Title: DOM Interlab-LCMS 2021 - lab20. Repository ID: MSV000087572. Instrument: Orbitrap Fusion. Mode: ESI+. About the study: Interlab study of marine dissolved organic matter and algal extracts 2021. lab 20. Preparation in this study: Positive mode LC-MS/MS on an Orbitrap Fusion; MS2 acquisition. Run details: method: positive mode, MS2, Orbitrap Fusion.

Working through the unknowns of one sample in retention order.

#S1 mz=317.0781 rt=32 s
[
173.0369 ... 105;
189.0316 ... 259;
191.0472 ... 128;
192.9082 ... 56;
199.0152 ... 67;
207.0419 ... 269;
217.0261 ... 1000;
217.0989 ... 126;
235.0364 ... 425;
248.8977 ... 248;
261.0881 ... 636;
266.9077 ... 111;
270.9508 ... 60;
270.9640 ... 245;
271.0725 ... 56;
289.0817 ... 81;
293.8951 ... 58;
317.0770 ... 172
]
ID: Tentative formulas, best first: C20H13O4+ (score 0.80, explains 69%). If C20H13O4+: fragment formulas: 289.0817 C19H13O3+, 271.0725 C19H11O2+, 261.0881 C18H13O2+, 217.0989 C17H13+. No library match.

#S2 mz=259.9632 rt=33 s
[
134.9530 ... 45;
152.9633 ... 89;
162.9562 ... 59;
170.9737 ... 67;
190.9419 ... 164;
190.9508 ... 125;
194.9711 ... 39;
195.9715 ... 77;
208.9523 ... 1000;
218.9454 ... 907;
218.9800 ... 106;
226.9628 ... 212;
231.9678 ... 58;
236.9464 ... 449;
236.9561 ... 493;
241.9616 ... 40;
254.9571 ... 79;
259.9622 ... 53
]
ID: Likely inorganic or metal-containing ion. Estimated probability 0.65.

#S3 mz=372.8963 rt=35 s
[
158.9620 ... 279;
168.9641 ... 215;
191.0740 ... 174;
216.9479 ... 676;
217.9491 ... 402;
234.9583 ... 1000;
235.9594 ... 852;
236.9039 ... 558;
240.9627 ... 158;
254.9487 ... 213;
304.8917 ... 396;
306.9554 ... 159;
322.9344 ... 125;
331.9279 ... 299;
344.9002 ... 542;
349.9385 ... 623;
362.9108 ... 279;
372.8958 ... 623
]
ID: Likely inorganic or metal-containing ion. Estimated probability 0.65.
